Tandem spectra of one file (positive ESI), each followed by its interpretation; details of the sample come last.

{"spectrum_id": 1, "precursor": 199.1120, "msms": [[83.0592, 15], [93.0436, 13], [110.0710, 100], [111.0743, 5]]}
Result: Formula candidates: C14H15O+ 0.25. RT 32 s.

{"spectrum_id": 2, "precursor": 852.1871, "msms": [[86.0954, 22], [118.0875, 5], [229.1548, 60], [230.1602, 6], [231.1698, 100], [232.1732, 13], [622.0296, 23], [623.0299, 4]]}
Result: By mass alone: 118.0875 C5H12NO2+, 86.0954 C5H12N+. Commonly read as 86.0954 (leucine or isoleucine immonium), though other structures fit. RT 49 s.

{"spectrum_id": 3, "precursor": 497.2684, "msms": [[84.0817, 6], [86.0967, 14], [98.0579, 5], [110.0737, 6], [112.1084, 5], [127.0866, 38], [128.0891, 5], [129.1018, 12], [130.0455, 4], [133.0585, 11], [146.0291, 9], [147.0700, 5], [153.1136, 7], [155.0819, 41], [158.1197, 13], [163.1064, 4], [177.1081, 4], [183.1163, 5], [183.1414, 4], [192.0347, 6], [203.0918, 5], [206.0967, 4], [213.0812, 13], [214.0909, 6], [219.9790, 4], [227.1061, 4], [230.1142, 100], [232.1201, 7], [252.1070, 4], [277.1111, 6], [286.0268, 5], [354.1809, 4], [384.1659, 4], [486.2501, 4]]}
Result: Tentatively CCC(C)C(NC(=O)C1CCCN1C(=O)CN)C(=O)N1CCCC1C(=O)NC(CC(N)=O)C(=O)O or a related isomer (C22H36N6O7, [M+H]+). Class: Polypeptides. A better scan would help confirm this. Confidence 0.52. RT 142 s.
Annotated peaks: 384.1659 C19H22N5O4+; 277.1111 C9H17N4O6+; 230.1142 C9H16N3O4+; 213.0812 C4H13N4O6+; 206.0967 C15H12N+; 183.1163 C14H15+; 155.0819 C7H11N2O2+; 153.1136 C7H13N4+; 129.1018 C6H13N2O+; 127.0866 C6H11N2O+; 86.0967 C5H12N+; 84.0817 C5H10N+
Ranked candidates for C22H36N6O7 [M+H]+: 0.30 CCC(C)C(NC(=O)C1CCCN1C(=O)CN)C(=O)N1CCCC1C(=O)NC(CC(N)=O)C(=O)O; 0.09 CC(C)CC(NC(=O)C1CCCN1C(=O)CN)C(=O)N1CCCC1C(=O)NC(CC(N)=O)C(=O)O (in silico); 0.61 something else

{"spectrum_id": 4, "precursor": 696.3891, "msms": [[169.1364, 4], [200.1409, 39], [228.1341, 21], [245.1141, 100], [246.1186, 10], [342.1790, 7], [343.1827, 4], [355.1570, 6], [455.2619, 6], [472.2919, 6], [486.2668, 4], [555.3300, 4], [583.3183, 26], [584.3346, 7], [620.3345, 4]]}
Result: Formula candidates: C36H59NO10P+ 0.12. RT 259 s.

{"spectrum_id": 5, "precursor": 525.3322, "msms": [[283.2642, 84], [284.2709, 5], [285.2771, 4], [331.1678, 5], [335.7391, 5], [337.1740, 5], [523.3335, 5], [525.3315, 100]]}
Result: Formula candidates: C29H50O6P+ 0.20. RT 494 s.

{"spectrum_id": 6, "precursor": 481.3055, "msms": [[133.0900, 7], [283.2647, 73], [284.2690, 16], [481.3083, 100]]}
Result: Formula candidates: C29H41N2O4+ 0.21. RT 497 s.

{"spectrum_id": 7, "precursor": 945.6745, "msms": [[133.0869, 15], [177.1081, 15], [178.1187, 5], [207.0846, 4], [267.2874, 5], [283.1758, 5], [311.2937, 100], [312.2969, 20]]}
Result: Best ion formula, uncertain: C48H97O17+. Confidence 0.80. RT 540 s.
Annotated peaks: 311.2937 C20H39O2+; 283.1758 C12H27O7+; 207.0846 C8H15O6+; 133.0869 C6H13O3+

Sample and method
Instrument: maXis
Sample metadata: setting: bioreactor; time: 0 h
Data set: Bile Acid Bioreactor Samples
MassIVE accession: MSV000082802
